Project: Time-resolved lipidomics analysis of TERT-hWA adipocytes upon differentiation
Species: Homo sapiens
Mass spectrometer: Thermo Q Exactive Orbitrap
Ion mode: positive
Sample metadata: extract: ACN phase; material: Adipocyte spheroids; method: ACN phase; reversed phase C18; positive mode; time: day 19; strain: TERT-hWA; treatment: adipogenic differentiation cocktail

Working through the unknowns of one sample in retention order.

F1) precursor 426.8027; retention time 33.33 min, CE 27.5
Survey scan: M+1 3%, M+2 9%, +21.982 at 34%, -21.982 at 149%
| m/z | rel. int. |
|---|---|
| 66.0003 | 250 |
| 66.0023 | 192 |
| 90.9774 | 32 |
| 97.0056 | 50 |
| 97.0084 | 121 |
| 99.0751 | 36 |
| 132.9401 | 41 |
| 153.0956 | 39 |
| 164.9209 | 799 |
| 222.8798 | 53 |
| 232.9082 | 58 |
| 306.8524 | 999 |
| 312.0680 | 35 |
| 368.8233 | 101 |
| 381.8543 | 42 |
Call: Likely inorganic or metal-containing ion. (p = 0.80)

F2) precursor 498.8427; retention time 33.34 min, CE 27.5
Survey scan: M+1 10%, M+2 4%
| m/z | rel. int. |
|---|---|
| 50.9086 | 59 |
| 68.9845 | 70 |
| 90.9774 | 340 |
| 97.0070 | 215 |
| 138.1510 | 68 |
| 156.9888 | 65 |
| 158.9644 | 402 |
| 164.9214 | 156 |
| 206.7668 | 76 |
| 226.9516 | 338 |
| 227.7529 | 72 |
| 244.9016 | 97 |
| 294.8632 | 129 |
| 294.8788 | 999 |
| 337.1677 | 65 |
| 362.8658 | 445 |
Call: Likely inorganic or metal-containing ion. (p = 0.80)

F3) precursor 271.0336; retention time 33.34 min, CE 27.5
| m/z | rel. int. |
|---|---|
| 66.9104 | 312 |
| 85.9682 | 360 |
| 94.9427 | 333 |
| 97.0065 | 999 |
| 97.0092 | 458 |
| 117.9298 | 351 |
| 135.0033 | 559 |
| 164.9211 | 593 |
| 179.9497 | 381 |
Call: Likely inorganic or metal-containing ion. (p = 0.65) The spectrum may be mixed.
